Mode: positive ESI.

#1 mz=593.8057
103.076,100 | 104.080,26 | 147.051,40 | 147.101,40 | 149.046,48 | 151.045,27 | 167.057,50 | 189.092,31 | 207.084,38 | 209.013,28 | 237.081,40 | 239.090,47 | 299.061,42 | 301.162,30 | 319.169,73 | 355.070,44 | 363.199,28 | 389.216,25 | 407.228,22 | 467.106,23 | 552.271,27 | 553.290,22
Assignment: Likely siloxane background ion. A better scan would help confirm this. Retention 9.6 min.

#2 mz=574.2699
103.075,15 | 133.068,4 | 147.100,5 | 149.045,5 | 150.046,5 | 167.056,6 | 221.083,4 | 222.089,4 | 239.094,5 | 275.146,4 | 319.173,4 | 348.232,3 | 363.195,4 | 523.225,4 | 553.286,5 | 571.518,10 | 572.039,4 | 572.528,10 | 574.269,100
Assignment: Likely siloxane background ion. A better scan would help confirm this. Retention 9.7 min.

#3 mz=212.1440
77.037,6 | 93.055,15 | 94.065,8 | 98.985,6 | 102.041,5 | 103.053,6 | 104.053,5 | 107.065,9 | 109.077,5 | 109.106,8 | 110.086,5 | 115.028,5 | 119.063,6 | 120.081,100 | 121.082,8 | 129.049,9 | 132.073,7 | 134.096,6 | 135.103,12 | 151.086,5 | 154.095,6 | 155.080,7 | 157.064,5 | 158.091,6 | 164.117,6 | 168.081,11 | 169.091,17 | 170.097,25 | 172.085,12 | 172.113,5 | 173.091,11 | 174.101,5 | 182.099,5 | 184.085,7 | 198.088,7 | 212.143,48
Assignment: Likely formula C15H17N ([M+H]+, ion C15H18N+). Retention 9.7 min.
Peak assignments: 212.143: precursor | 172.113: C12H14N+ (C3H4 lost) | 170.097: C12H12N+ (C3H6 lost) | 168.081: C12H10N+ (C3H8 lost) | 134.096: C9H12N+ (C6H6 lost) | 120.081: C8H10N+ (C7H8 lost) | 103.053: C8H7+ | 94.065: C6H8N+ | 77.037: C6H5+

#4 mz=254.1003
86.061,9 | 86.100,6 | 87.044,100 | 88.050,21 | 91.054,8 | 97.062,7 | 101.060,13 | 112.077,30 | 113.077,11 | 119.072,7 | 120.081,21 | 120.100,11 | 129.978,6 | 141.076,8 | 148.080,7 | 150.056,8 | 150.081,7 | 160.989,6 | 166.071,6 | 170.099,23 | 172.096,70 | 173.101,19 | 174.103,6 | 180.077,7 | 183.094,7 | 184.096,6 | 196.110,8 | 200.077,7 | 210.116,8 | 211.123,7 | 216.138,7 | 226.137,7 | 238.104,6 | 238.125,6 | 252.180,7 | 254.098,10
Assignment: Low-mass fragments fit 87.044 C4H7O2+, 86.061 C4H8NO+. Formula: undetermined. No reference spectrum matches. Retention 9.8 min.

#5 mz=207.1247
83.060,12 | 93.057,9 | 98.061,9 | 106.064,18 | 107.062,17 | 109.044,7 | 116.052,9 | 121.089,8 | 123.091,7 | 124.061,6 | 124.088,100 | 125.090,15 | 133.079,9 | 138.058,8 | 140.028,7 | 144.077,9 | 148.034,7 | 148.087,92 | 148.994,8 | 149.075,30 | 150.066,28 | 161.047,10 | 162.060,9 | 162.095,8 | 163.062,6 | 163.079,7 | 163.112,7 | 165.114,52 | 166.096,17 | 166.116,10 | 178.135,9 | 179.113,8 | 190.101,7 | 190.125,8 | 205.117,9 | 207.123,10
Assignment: Ion formula probably C10H15N4O+. Retention 9.9 min.
Peak assignments: 165.114: C8H13N4+ (C2H2O lost) | 163.062: C7H7N4O+ (C3H8 lost) | 150.066: C7H8N3O+ (C3H7N lost) | 148.087: C8H10N3+ (C2H5NO lost) | 124.088: C6H10N3+ (C4H5NO lost) | 123.091: C7H11N2+ (C3H4N2O lost) | 107.062: C6H7N2+ | 106.064: C7H8N+ | 98.061: C5H8NO+ | 83.060: C4H7N2+

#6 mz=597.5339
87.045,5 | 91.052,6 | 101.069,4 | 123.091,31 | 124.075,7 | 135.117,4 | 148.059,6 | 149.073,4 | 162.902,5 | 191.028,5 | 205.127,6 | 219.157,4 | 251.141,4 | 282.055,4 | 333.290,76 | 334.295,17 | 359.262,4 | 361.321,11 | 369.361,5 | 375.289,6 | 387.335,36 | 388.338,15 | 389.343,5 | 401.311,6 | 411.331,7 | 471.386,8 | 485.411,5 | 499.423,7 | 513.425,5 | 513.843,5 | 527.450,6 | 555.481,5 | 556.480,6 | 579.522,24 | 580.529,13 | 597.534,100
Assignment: Mass differences fit H2O to 579.522. Low-mass fragments fit 87.045 C4H7O2+. Formula: undetermined. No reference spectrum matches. Retention 9.9 min.

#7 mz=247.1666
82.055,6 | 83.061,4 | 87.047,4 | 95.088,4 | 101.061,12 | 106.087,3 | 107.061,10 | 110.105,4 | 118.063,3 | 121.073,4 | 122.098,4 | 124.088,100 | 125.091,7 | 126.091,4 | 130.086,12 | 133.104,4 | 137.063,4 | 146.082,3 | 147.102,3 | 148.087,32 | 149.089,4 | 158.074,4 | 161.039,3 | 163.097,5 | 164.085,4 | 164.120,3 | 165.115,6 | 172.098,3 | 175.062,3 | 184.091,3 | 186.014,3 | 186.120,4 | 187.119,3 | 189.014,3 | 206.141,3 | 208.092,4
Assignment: Ion formula probably C12H19N6+. A better scan would help confirm this. Retention 10.0 min.
Peak assignments: 165.115: C8H13N4+ (C4H6N2 lost) | 163.097: C8H11N4+ (C4H8N2 lost) | 148.087: C8H10N3+ (C4H9N3 lost) | 124.088: C6H10N3+ | 122.098: C8H12N+ | 107.061: C6H7N2+

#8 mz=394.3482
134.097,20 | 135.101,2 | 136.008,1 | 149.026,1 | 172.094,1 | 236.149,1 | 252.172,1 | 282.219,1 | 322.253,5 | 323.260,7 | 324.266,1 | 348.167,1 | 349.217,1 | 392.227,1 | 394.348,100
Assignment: [M+H]+ of C28H43N; best candidate, uncertain: DODPA, CC(C)(C)CC(C)(C)c1ccc(Nc2ccc(C(C)(C)CC(C)(C)C)cc2)cc1. Likely class: Benzene and substituted derivatives. Retention 10.1 min.
Peak assignments: 394.348: precursor | 322.253: C23H32N+ (C5H12 lost) | 134.097: C9H12N+
Structure candidates for C28H43N [M+H]+, most likely first: DODPA, CC(C)(C)CC(C)(C)c1ccc(Nc2ccc(C(C)(C)CC(C)(C)C)cc2)cc1 (70%) | CCCCCC(C)(C)c1ccc(Nc2ccc(C(C)(C)CCCCC)cc2)cc1 (12%) | CCC(C)(C)C(C)(C)c1ccc(Nc2ccc(C(C)(C)C(C)(C)CC)cc2)cc1 (4%) | not listed (14%)

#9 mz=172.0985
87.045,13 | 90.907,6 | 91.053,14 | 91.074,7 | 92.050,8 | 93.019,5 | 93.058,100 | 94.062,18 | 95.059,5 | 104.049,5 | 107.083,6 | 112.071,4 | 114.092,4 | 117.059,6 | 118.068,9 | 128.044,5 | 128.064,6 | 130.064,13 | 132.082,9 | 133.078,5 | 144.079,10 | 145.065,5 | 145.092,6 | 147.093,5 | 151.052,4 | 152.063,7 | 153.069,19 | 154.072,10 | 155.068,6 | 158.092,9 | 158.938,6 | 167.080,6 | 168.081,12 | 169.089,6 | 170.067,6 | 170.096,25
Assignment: Ion formula probably C8H14NO3+. Retention 10.2 min.
Peak assignments: 114.092: C6H12NO+ (C2H2O2 lost) | 104.049: C7H6N+ (CH8O3 lost) | 92.050: C6H6N+ (C2H8O3 lost) | 91.074: C4H11O2+ (C4H3NO lost) | 91.053: C7H7+ (CH7NO3 lost) | 87.045: C4H7O2+ (C4H7NO lost)

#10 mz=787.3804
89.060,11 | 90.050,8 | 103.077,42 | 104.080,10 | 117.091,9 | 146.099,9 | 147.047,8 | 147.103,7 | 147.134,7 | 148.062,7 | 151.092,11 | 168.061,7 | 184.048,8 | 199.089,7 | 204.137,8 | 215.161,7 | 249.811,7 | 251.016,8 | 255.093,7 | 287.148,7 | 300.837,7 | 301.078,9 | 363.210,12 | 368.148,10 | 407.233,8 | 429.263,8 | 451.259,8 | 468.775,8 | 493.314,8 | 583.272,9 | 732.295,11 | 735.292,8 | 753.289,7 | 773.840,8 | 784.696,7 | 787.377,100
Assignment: Low-mass fragments fit 103.077 C5H11O2+, 89.060 C4H9O2+. Commonly read as 89.060 (polyethylene glycol unit), though other structures fit. Formula: undetermined. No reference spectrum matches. Retention 10.3 min.

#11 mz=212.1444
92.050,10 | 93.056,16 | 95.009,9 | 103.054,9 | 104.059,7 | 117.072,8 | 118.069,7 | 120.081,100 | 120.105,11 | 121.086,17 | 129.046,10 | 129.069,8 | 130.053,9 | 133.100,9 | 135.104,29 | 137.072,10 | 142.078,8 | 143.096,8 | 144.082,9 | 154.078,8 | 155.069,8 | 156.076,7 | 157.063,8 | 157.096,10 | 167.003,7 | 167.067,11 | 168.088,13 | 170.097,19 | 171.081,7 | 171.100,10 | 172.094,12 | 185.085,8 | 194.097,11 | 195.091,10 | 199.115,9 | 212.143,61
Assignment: Ion formula probably C15H18N+. Retention 10.3 min.
Peak assignments: 212.143: precursor | 170.097: C12H12N+ (C3H6 lost) | 144.082: C10H10N+ (C5H8 lost) | 133.100: C10H13+ (C5H5N lost) | 129.069: C10H9+ (C5H9N lost) | 120.081: C8H10N+ (C7H8 lost) | 117.072: C9H9+ (C6H9N lost) | 103.054: C8H7+ | 92.050: C6H6N+
Structure candidates for C15H17N [M+H]+, most likely first: N-phenyl-4-propan-2-ylaniline, CC(C)c1ccc(Nc2ccccc2)cc1 (18%) | not listed (82%)

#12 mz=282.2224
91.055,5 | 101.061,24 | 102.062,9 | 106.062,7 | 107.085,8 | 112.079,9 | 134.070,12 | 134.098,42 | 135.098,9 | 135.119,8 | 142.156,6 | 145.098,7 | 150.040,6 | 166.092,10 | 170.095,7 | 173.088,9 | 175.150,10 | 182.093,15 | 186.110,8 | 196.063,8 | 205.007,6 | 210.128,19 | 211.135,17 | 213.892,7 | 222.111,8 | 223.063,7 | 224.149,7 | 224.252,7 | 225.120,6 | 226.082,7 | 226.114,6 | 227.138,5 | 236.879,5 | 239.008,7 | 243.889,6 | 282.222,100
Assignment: Ion formula probably C20H28N+. Retention 10.3 min.

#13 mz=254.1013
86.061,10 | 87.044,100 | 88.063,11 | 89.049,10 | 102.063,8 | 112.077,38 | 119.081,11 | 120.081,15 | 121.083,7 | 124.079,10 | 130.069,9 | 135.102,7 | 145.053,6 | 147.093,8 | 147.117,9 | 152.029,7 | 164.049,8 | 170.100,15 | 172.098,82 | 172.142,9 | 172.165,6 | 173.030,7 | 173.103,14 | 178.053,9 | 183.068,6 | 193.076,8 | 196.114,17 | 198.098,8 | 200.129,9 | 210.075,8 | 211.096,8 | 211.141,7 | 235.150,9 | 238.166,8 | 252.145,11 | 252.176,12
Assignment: Low-mass fragments fit 87.044 C4H7O2+, 86.061 C4H8NO+. Formula: undetermined. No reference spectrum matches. Retention 10.4 min.

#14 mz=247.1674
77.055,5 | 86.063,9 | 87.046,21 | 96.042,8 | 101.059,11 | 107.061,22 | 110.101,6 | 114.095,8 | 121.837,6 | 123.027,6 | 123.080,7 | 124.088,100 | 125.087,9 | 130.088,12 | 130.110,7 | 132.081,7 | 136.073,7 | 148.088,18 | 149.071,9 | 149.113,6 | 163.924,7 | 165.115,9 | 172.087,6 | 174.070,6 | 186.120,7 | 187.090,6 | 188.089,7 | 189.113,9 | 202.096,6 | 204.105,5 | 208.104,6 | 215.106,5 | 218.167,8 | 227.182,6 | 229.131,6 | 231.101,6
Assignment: Ion formula probably C16H23O2+. Retention 10.5 min.
Peak assignments: 123.080: C8H11O+ | 101.059: C5H9O2+ | 87.046: C4H7O2+

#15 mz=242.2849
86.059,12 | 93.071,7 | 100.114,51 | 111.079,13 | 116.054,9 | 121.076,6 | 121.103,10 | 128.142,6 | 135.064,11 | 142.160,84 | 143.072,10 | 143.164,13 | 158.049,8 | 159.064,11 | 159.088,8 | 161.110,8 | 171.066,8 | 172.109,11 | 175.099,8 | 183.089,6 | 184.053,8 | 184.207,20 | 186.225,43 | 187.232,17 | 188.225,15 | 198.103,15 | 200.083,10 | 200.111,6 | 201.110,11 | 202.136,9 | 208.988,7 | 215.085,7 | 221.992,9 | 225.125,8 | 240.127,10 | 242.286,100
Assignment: [M]+ of C16H36N; best candidate, uncertain: Tetrabutylammonium, CCCC[N+](CCCC)(CCCC)CCCC. Retention 10.8 min.

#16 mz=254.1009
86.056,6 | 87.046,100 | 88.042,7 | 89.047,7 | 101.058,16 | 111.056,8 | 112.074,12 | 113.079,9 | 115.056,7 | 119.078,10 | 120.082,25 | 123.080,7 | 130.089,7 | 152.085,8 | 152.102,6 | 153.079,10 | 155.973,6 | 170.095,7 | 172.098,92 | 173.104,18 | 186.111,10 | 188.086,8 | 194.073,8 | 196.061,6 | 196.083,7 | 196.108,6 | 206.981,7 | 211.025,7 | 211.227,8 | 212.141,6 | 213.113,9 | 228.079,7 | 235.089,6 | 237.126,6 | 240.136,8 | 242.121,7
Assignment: Tentative formulas, best first: C12H16NO5+, score 0.69. If C12H16NO5+: peaks explained: 196.061 C9H10NO4+, 172.098 C8H14NO3+, 123.080 C8H11O+, 120.082 C8H10N+, 115.056 C9H7+, 112.074 C6H10NO+, 101.058 C5H9O2+, 87.046 C4H7O2+. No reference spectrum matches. Retention 10.9 min.

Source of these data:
MS platform: maXis
Run type: blank
Method: C18 reversed phase, positive mode, LC-MS/MS, maXis Impact
Dataset: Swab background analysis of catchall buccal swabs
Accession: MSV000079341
